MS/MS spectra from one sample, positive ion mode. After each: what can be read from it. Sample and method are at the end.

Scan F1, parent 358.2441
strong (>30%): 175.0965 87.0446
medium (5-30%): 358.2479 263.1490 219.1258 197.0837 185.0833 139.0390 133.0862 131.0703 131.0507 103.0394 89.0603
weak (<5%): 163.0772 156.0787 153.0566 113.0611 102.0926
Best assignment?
Low-mass fragments fit 103.0394 C4H7O3+, 89.0603 C4H9O2+, 87.0446 C4H7O2+. Retention time: 1.8 min.

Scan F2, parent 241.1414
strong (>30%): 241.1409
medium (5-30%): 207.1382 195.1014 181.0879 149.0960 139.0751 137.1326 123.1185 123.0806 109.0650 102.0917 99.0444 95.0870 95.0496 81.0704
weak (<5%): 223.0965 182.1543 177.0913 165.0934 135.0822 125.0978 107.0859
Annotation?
Best ion formula, uncertain: C11H22NaO4+. This ion alone may not settle the call. Retention time: 1.8 min.

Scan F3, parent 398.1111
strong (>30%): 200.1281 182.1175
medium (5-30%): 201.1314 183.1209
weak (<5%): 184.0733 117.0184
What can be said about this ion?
Formula candidates: C14H24NO10S+ (100% of fragment height). Assuming C14H24NO10S+: assigned ions: 200.1281 C10H18NO3+, 182.1175 C10H16NO2+. Retention time: 1.8 min.

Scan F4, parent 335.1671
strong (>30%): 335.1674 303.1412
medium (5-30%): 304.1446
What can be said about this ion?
Neutral losses: CH4O to 303.1412. Formula candidates: C19H27O3S+ (67% of fragment height). Retention time: 1.8 min.

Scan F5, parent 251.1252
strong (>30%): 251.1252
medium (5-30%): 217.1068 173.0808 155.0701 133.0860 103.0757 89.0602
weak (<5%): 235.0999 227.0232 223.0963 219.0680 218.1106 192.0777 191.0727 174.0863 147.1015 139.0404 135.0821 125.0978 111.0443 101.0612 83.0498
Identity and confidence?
Ion C12H20NaO4+, likely [M+Na]+ of C12H20O4; structure open. This scan alone may not settle the call. Confidence 0.77. Retention time: 1.8 min.
Annotated peaks: 83.0498 = C5H7O+ | 89.0602 = C4H9O2+ | 103.0757 = C5H11O2+ | 111.0443 = C6H7O2+ | 147.1015 = C7H15O3+ | 155.0701 = C8H11O3+ | 173.0808 = C8H13O4+ | 251.1252 = C12H20NaO4+ precursor

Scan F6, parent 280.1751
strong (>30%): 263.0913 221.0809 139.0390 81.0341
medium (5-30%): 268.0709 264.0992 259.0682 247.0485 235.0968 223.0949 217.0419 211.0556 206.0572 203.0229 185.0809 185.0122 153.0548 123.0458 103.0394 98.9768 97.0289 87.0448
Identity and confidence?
Best ion formula, uncertain: C12H26NO6+. This ion alone may not settle the call. Much of the strong signal is not assigned to this ion. Retention time: 1.8 min.

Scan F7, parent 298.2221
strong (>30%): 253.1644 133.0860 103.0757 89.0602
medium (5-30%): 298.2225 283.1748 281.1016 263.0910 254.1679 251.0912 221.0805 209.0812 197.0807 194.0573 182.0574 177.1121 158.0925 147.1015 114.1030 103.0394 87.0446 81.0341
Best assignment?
Ion C13H32NO6+, likely [M+NH4]+ of C13H28O6; structure open. Confidence 0.90. Retention time: 1.8 min.
Annotated peaks: 81.0341 = C5H5O+ | 87.0446 = C4H7O2+ | 89.0602 = C4H9O2+ | 103.0394 = C4H7O3+ | 103.0757 = C5H11O2+ | 147.1015 = C7H15O3+ | 253.1644 = C11H25O6+ | 298.2225 = C13H32NO6+ precursor

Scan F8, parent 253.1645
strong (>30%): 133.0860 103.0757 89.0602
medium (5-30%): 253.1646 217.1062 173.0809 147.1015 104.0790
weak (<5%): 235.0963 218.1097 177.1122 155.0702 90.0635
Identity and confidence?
[M+H]+ of C11H24O6, probably 2,5,8,11,14-Pentaoxahexadecan-16-ol, COCCOCCOCCOCCOCCO. Class: Organooxygen compounds. Confidence 0.83. Retention time: 1.8 min.
Chance of each structure for C11H24O6 [M+H]+: 2,5,8,11,14-Pentaoxahexadecan-16-ol, COCCOCCOCCOCCOCCO, p=83% | not listed, p=17%
Annotated peaks: 89.0602 = C4H9O2+ | 103.0757 = C5H11O2+ (*CCOCCOC) | 147.1015 = C7H15O3+ (*CCOCCOCCOC) | 173.0809 = C8H13O4+ | 177.1122 = C8H17O4+ | 253.1646 = C11H25O6+ precursor

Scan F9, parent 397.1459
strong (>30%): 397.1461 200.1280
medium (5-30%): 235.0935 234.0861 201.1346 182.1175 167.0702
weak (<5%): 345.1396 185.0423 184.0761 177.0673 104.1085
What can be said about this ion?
Composition C17H26NaO9+; not identified further. This scan alone may not settle the call. Retention time: 1.8 min.

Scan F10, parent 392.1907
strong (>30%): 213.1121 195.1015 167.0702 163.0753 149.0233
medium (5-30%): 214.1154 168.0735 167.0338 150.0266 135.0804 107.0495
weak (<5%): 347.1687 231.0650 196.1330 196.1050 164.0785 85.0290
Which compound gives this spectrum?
[M+NH4]+ of C17H26O9; a weak lead is Dihydrosyringin, COc1cc(CCCO)cc(OC)c1OC1OC(CO)C(O)C(O)C1O or something close to it. Class: Organooxygen compounds. Confidence 0.62. Retention time: 1.8 min.
Chance of each structure for C17H26O9 [M+NH4]+: Dihydrosyringin, COc1cc(CCCO)cc(OC)c1OC1OC(CO)C(O)C(O)C1O, p=62% | not listed, p=38%
Annotated peaks: 85.0290 = C4H5O2+ | 107.0495 = C7H7O+ | 135.0804 = C9H11O+ | 149.0233 = C8H5O3+ | 163.0753 = C10H11O2+ | 167.0338 = C8H7O4+ | 167.0702 = C9H11O3+ | 195.1015 = C11H15O3+ | 213.1121 = C11H17O4+ | 347.1687 = C16H27O8+

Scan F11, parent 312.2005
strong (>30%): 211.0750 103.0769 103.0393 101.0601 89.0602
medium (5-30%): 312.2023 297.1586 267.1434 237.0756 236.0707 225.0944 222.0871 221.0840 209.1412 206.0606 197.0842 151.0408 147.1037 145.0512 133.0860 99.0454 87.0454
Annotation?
Best ion formula, uncertain: C13H30NO7+. This scan alone may not settle the call. Confidence 0.79. Retention time: 1.8 min.
Annotated peaks: 89.0602 = C4H9O2+ | 101.0601 = C5H9O2+ | 103.0393 = C4H7O3+ | 267.1434 = C11H23O7+ | 312.2023 = C13H30NO7+ precursor

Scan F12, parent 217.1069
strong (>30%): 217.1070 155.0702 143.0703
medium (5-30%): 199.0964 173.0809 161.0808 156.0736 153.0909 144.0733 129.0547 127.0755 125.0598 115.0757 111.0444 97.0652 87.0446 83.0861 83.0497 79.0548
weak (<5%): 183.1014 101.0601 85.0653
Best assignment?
Ion C10H17O5+, likely [M+H]+ of C10H16O5; structure open. Confidence 0.74. Retention time: 1.8 min.
Chance of each structure: Lactone G (AA-DEG), O=C1CCCCC(=O)OCCOCCO1 as [M+H]+, p=29% | bis(2-hydroxyethyl) hexanedioate, O=C(CCCCC(=O)OCCO)OCCO as [M+H-H2O]+, p=5% | not listed, p=66%
Annotated peaks: 79.0548 = C6H7+ | 83.0497 = C5H7O+ | 83.0861 = C6H11+ | 85.0653 = C5H9O+ | 87.0446 = C4H7O2+ | 97.0652 = C6H9O+ | 101.0601 = C5H9O2+ | 111.0444 = C6H7O2+ | 115.0757 = C6H11O2+ | 125.0598 = C7H9O2+ | 127.0755 = C7H11O2+ | 129.0547 = C6H9O3+ | 143.0703 = C7H11O3+ | 153.0909 = C9H13O2+ | 155.0702 = C8H11O3+ | 161.0808 = C7H13O4+ | 173.0809 = C8H13O4+ | 199.0964 = C10H15O4+ | 217.1070 = C10H17O5+ precursor

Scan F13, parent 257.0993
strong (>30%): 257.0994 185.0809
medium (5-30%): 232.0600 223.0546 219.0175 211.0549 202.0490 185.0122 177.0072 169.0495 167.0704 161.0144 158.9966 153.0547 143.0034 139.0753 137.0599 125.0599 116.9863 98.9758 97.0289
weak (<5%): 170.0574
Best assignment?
Unknown. Retention time: 1.8 min.

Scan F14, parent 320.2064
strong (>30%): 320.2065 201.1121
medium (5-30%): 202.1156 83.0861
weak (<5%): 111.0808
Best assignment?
Formula candidates: C15H30NO6+ (76% of fragment height). Assuming C15H30NO6+: peaks explained: 201.1121 C10H17O4+, 83.0861 C6H11+. Retention time: 1.9 min.

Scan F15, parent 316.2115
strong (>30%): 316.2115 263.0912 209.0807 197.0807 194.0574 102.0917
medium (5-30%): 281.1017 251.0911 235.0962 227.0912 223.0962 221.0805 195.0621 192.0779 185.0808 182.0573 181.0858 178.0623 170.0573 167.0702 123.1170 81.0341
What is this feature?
Best ion formula, uncertain: C16H30NO5+. This scan alone may not settle the call. Much of the strong signal is not assigned to this ion. Retention time: 1.9 min.

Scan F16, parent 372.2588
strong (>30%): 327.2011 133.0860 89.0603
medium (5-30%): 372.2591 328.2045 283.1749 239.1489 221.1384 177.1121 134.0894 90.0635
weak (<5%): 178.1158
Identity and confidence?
Ion C16H38NO8+, likely [M+NH4]+ of C16H34O8; structure open. Class: Organooxygen compounds. Confidence 0.87. Retention time: 1.9 min.
Chance of each structure for C16H34O8 [M+NH4]+: CCOCCOCCOCCOCCOCCOCCOCCO, p=30% | CCC(O)COCCOCCOCCOCCOCCOCCO, p=5% | not listed, p=65%
Annotated peaks: 89.0603 = C4H9O2+ | 177.1121 = C8H17O4+ | 239.1489 = C10H23O6+ | 283.1749 = C12H27O7+ | 327.2011 = C14H31O8+ | 372.2591 = C16H38NO8+ precursor

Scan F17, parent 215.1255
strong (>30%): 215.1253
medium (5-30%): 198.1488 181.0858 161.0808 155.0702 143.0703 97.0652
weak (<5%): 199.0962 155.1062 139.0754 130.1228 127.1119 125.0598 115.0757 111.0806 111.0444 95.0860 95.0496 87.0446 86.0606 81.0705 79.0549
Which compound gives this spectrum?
Unassigned. Retention time: 1.9 min.

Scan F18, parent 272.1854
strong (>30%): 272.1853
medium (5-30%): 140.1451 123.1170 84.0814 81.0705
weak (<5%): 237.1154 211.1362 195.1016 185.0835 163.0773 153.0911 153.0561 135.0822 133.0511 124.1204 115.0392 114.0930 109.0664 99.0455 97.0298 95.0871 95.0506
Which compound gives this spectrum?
Best ion formula, uncertain: C14H26NO4+. This scan alone may not settle the call. Confidence 0.79. Retention time: 1.9 min.
Annotated peaks: 81.0705 = C6H9+ | 84.0814 = C5H10N+ | 115.0392 = C5H7O3+ | 123.1170 = C9H15+ | 153.0911 = C9H13O2+ | 195.1016 = C11H15O3+ | 272.1853 = C14H26NO4+ precursor

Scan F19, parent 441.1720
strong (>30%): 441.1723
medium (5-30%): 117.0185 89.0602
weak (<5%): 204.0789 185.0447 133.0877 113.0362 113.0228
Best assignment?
Best ion formula, uncertain: C19H30NaO10+. Confidence 0.51. Retention time: 1.9 min.
Chance of each structure for C19H30O10 [M+Na]+: COc1cc(CCCO)ccc1OC(CO)COC1OC(CO)C(O)C(O)C1O, p=7% | CCC(O)c1ccc(OC(CO)COC2OC(CO)C(O)C(O)C2O)c(OC)c1, p=4% | not listed, p=89%
Annotated peaks: 89.0602 = C4H9O2+ | 113.0228 = C5H5O3+ | 117.0185 = C4H5O4+ | 185.0447 = C8H9O5+ | 441.1723 = C19H30NaO10+ precursor

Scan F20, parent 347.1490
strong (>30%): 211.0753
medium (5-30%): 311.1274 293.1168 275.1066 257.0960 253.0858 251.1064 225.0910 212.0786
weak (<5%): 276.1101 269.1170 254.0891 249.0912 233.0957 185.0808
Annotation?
[M+H]+ of C19H22O6; a weak lead is Oc1ccc2cc1-c1cc(ccc1O)CC(O)C(O)CC(O)C(O)C2 or something close to it. Confidence 0.51. Retention time: 2.0 min.
Chance of each structure for C19H22O6 [M+H]+: Oc1ccc2cc1-c1cc(ccc1O)CC(O)C(O)CC(O)C(O)C2, p=35% | Oc1ccc2cc1-c1cc(ccc1O)CC(O)C(O)C(O)CC(O)C2, p=11% | not listed, p=54%
Annotated peaks: 185.0808 = C9H13O4+ | 211.0753 = C14H11O2+ | 225.0910 = C15H13O2+ | 251.1064 = C17H15O2+ | 253.0858 = C16H13O3+ | 257.0960 = C19H13O+ | 269.1170 = C17H17O3+ | 275.1066 = C19H15O2+ | 293.1168 = C19H17O3+ | 311.1274 = C19H19O4+

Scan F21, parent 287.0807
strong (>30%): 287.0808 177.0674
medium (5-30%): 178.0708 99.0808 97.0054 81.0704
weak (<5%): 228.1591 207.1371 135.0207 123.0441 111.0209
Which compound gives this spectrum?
[M+H]+ of C9H20O6P2; a weak lead is CCC1(COP(C)(=O)OC)COP(C)(=O)OC1 or something close to it. Confidence 0.51. Retention time: 2.0 min.
Chance of each structure for C9H20O6P2 [M+H]+: CCC1(COP(C)(=O)OC)COP(C)(=O)OC1, p=38% | COP1(=O)OC(C)(P(=O)(OC)OC)CC1(C)C, p=6% | not listed, p=56%
Annotated peaks: 81.0704 = C6H9+ | 97.0054 = CH6O3P+ | 99.0808 = C6H11O+ | 111.0209 = C2H8O3P+ | 123.0441 = C7H7O2+ | 135.0207 = C4H8O3P+ | 177.0674 = C7H14O3P+ | 287.0808 = C9H21O6P2+ precursor

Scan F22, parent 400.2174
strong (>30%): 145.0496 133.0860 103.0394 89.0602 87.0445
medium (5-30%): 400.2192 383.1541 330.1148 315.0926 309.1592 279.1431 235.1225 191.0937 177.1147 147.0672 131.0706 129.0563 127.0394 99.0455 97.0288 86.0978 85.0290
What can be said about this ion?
Formula candidates: C16H34NO10+ (78% of fragment height). Assuming C16H34NO10+: main product ions: 279.1431 C12H23O7+, 145.0496 C6H9O4+, 131.0706 C6H11O3+, 127.0394 C6H7O3+, 103.0394 C4H7O3+, 97.0288 C5H5O2+, 89.0602 C4H9O2+, 87.0445 C4H7O2+, 85.0290 C4H5O2+. Retention time: 2.0 min.

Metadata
Organism or sample type: Homo sapiens
MS platform: Q Exactive
Study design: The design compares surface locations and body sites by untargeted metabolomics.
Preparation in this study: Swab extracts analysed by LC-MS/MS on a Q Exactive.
Material: skin swab
Area: right
Data set: MS Human habitat Group 3
